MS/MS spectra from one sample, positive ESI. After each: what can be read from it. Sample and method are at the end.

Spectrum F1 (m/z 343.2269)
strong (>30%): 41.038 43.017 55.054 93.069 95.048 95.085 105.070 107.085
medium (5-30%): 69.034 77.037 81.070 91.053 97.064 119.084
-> Likely formula C22H30O3 ([M+H]+, ion C22H31O3+). (p = 0.84). Retention 2.5 min.
Chance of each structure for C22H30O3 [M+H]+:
- 6alpha-Methylpregn-4-ene-3,11,20-trione, CC(=O)C1CCC2C3CC(C)C4=CC(=O)CCC4(C)C3C(=O)CC12C 7%
- megestrol, CC(=O)C1(O)CCC2C3C=C(C)C4=CC(=O)CCC4(C)C3CCC21C 5%
- CC(=O)C1CCC2C3CC(C)C4=CC(=O)CC(=O)C4(C)C3CCC12C 5%
- CC(=O)C1C(C)CC2C3CCC4=CC(=O)CCC4(C)C3C(=O)CC21C 4%
- other 79%
Peaks:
- 107.085 C8H11+
- 105.070 C8H9+
- 97.064 C6H9O+
- 95.085 C7H11+
- 95.048 C6H7O+
- 93.069 C7H9+
- 81.070 C6H9+
- 77.037 C6H5+
- 69.034 C4H5O+
- 55.054 C4H7+
- 43.017 C2H3O+
- 41.038 C3H5+

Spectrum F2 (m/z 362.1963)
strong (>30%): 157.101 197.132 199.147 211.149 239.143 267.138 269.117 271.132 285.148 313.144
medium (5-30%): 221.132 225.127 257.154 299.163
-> Likely calcium adduct ion: CaC16H34O6+. (p = 0.77). Retention 2.5 min.

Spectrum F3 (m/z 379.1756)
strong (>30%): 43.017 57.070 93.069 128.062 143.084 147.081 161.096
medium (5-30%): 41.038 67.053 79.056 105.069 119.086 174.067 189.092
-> Likely formula C20H26O7 ([M+H]+, ion C20H27O7+). (p = 0.75). Retention 2.5 min.
Chance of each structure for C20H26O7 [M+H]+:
- Stizolicin, C=C1C(=O)OC2C1C(OC(=O)C(=CCO)CO)CC(C)=CCCC1(C)OC21 19%
- other 81%
Peaks:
- 189.092 C12H13O2+
- 174.067 C11H10O2+•
- 161.096 C11H13O+
- 147.081 C10H11O+
- 143.084 C11H11+
- 128.062 C10H8+•
- 119.086 C9H11+
- 105.069 C8H9+
- 93.069 C7H9+
- 67.053 C5H7+
- 57.070 C4H9+
- 43.017 C2H3O+
- 41.038 C3H5+

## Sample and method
Species: Thapsia garganica
Preparation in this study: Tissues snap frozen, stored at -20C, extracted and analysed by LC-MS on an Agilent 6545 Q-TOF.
Dataset: Thapsia Chemical Defense
